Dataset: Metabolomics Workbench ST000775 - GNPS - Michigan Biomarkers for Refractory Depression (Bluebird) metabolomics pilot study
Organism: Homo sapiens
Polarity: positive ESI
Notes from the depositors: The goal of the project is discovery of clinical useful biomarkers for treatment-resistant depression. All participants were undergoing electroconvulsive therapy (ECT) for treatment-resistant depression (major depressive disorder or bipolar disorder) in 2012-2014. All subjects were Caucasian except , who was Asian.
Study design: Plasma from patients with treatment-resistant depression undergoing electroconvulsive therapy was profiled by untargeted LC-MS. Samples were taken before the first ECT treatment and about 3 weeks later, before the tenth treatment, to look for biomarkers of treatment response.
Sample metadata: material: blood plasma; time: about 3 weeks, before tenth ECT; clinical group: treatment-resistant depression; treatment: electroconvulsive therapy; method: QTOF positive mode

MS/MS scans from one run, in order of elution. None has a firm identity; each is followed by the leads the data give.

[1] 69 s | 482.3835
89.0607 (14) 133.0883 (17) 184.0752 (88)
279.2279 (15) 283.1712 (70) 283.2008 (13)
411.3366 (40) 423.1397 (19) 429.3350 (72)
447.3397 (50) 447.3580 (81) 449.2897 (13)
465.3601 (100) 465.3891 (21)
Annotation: Precursor loses NH3 to 465.3601. Small ions: 89.0607 C4H9O2+.

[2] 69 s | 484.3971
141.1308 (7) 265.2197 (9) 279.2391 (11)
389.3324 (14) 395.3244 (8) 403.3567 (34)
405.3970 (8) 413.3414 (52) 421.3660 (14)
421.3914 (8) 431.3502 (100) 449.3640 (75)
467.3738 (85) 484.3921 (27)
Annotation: Best ion formula, uncertain: C28H54NO5+.
Assigned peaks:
467.3738 C28H51O5+
449.3640 C28H49O4+
431.3502 C28H47O3+
421.3660 C27H49O3+
413.3414 C28H45O2+
403.3567 C27H47O2+
389.3324 C25H43NO2+•

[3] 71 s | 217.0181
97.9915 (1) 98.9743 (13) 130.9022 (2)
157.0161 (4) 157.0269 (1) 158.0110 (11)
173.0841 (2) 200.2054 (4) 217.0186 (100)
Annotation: Probably not a sample metabolite as such: iron adduct ion, FeC10H11NO+.

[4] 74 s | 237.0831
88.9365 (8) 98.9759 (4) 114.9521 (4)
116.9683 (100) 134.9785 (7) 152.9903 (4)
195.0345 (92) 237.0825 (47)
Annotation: Probably not a sample metabolite as such: calcium adduct ion, CaC8H21O3S+.

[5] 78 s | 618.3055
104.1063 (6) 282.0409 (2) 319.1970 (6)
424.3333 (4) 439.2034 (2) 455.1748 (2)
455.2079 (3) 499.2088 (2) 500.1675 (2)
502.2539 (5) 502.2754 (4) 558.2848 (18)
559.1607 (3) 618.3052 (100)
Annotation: Precursor loses C2H4O2 to 558.2848. Small ions: 104.1063 C5H14NO+.

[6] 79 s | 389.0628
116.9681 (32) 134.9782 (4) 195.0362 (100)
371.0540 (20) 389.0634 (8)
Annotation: Possibly a dimer of the ion at 195.0362. Precursor loses H2O to 371.0540.

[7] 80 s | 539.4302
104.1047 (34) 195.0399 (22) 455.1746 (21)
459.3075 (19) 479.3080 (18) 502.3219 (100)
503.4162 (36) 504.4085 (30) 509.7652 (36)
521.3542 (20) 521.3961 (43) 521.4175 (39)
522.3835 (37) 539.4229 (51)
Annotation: Best ion formula, uncertain: C32H59O6+.

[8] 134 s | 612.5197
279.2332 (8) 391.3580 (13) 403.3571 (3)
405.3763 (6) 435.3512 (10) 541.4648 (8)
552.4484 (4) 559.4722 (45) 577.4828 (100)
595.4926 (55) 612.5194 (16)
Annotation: C36H70NO6+; most likely C36H66O6 as [M+NH4]+. No structure assigned.
Assigned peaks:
612.5194 C36H70NO6+ precursor
595.4926 C36H67O6+
577.4828 C36H65O5+
559.4722 C36H63O4+
541.4648 C36H61O3+
405.3763 C27H49O2+
391.3580 C26H47O2+
279.2332 C18H31O2+
